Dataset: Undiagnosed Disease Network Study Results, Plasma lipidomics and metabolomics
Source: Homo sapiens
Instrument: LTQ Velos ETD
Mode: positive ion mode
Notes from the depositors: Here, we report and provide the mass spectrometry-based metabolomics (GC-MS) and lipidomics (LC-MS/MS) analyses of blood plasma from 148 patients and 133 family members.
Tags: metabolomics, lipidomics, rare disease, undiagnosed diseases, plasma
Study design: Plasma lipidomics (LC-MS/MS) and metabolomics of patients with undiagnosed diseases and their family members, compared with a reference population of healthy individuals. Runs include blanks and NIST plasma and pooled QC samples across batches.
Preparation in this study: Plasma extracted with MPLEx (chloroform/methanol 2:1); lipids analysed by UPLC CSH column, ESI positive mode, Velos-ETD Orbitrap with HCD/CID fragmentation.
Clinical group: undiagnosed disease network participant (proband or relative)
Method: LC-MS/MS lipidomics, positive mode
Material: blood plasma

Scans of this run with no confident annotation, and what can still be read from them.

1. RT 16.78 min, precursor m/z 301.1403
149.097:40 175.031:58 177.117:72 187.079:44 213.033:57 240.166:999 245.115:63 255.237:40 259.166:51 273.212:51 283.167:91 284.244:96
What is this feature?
Ion formula C16H22NaO4+; adduct and structure open. This ion alone may not settle the call. Much of the strong signal is not assigned to this ion.

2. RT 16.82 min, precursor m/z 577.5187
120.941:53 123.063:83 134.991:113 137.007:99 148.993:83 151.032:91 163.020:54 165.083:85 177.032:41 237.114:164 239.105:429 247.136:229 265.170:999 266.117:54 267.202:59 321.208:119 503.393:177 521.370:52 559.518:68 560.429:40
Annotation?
Ion formula C37H69O4+; adduct and structure open. A better scan would help confirm this. Much of the strong signal is not assigned to this ion.

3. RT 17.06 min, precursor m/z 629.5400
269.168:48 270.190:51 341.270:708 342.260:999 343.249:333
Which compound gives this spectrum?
Best ion formula, uncertain: C41H71O4+. What was isolated is the M+2 isotope of that ion.

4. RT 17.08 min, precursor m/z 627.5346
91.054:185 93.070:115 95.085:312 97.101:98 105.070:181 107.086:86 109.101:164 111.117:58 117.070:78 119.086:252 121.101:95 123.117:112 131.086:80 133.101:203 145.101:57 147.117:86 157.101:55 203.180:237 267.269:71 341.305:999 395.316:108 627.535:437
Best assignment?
Best ion formula, uncertain: C41H71O4+.
Fragment ions: m/z 627.535 C41H71O4+ (precursor); m/z 395.316 C24H43O4+; m/z 341.305 C21H41O3+; m/z 267.269 C18H35O+; m/z 203.180 C15H23+; m/z 157.101 C12H13+; m/z 147.117 C11H15+; m/z 145.101 C11H13+; m/z 133.101 C10H13+; m/z 131.086 C10H11+; m/z 123.117 C9H15+; m/z 121.101 C9H13+; m/z 119.086 C9H11+; m/z 117.070 C9H9+; m/z 111.117 C8H15+; m/z 109.101 C8H13+; m/z 107.086 C8H11+; m/z 105.070 C8H9+; m/z 97.101 C7H13+; m/z 95.085 C7H11+; m/z 93.070 C7H9+; m/z 91.054 C7H7+

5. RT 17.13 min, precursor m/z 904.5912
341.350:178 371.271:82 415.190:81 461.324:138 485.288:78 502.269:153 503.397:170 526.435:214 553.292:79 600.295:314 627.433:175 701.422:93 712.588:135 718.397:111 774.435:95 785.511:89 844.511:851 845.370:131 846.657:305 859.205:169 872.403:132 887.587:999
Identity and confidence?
Best ion formula, uncertain: C47H87NO13P+. A better scan would help confirm this. (p = 0.75).
Fragment ions: m/z 887.587 C47H86NO12P+•; m/z 844.511 C44H77O13P+•; m/z 785.511 C46H74O8P+ (CH13NO5 lost); m/z 701.422 C33H66O13P+; m/z 502.269 C25H43O8P+•; m/z 485.288 C22H46O9P+; m/z 415.190 C27H27O4+; m/z 371.271 C21H40O3P+

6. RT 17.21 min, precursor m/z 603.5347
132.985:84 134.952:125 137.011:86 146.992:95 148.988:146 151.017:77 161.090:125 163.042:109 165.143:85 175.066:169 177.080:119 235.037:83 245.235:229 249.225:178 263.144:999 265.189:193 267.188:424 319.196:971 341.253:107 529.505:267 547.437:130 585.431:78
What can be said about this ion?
Ion formula C39H71O4+; adduct and structure open. A better scan would help confirm this. Much of the strong signal is not assigned to this ion.

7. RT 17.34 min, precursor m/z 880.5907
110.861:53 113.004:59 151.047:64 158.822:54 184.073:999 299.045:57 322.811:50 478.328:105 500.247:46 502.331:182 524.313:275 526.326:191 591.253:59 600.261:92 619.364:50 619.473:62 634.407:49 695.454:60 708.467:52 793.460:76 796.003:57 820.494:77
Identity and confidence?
Best ion formula, uncertain: C45H87NO13P+. A better scan would help confirm this. (p = 0.75).
Fragment ions: m/z 708.467 C32H71NO13P+ (C13H16 lost); m/z 634.407 C32H61NO9P+; m/z 502.331 C26H49NO6P+; m/z 478.328 C24H49NO6P+; m/z 184.073 C5H15NO4P+

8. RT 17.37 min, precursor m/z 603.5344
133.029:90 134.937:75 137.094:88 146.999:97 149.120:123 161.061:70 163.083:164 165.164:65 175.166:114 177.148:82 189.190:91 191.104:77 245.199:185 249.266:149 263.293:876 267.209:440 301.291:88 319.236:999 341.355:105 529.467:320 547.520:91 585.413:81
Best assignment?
Best ion formula, uncertain: C39H71O4+. A better scan would help confirm this. Much of the strong signal is not assigned to this ion.

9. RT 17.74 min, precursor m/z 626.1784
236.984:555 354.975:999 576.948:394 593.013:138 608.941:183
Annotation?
Likely siloxane background ion. A better scan would help confirm this. (p = 0.93)

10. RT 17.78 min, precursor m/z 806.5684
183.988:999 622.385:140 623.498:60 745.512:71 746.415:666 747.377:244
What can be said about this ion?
Ion formula C46H81NO8P+; adduct and structure open. A better scan would help confirm this.

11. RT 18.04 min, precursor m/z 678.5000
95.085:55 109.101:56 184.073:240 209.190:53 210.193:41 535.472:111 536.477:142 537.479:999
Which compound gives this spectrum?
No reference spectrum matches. No confident formula. Fragments with one fitting formula: 109.101 C8H13+, 95.085 C7H11+.

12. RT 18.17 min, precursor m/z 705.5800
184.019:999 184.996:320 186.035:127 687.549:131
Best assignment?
Best ion formula, uncertain: C40H82O7P+. A better scan would help confirm this. Much of the strong signal is not assigned to this ion.

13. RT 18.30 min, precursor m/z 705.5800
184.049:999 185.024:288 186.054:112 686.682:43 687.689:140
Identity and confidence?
Best ion formula, uncertain: C40H82O7P+. A better scan would help confirm this. (p = 0.62)

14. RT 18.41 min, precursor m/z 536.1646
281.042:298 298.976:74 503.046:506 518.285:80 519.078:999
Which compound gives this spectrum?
Likely siloxane background ion. A better scan would help confirm this. (p = 0.93)

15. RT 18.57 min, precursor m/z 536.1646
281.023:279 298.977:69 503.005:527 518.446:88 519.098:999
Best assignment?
Likely siloxane background ion. A better scan would help confirm this. (p = 0.93)

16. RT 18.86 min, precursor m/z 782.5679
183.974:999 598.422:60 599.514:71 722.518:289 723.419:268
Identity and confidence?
Best ion formula, uncertain: C44H81NO8P+. A better scan would help confirm this. Much of the strong signal is not assigned to this ion.

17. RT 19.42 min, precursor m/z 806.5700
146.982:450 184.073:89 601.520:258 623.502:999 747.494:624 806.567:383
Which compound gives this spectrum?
Probably PC 36:3, C44H82NO8P, as [M+Na]+. (p = 0.84).
Fragment ions: m/z 806.567 C44H82NNaO8P+ (precursor); m/z 747.494 C41H73NaO8P+ (C3H9N lost); m/z 601.520 C39H69O4+; m/z 146.982 C2H5NaO4P+

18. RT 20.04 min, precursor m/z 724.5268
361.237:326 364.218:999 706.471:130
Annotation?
Best ion formula, uncertain: C41H75NO7P+. A better scan would help confirm this. (p = 0.87).
Fragment ions: m/z 361.237 C22H33O4+

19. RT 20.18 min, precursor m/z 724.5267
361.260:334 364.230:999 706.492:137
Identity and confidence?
Tentatively the lipid PE 36:3 (C41H76NO8P, [M+H-H2O]+). A better scan would help confirm this. (p = 0.67).
Fragment ions: m/z 706.492 C41H71O7P+•; m/z 361.260 C22H35NO3+•

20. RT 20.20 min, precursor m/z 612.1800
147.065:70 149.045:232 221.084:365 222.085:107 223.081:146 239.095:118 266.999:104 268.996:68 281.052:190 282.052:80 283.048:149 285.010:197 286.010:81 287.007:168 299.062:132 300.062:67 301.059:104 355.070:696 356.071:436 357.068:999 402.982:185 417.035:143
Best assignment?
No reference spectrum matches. No confident formula. Fragments with one fitting formula: 149.045 C5H9O5+, 147.065 C6H11O4+.

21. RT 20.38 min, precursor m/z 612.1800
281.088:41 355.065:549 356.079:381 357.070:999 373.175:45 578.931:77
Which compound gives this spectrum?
Likely siloxane background ion. A better scan would help confirm this. (p = 0.90)

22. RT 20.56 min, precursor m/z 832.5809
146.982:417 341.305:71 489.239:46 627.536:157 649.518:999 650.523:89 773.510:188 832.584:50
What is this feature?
Tentatively the lipid PC 38:4 (C46H84NO8P, [M+Na]+). (p = 0.50).
Fragment ions: m/z 832.584 C46H84NNaO8P+ (precursor); m/z 773.510 C43H75NaO8P+ (C3H9N lost); m/z 627.536 C41H71O4+; m/z 489.239 C25H39NaO6P+; m/z 341.305 C21H41O3+; m/z 146.982 C2H5NaO4P+
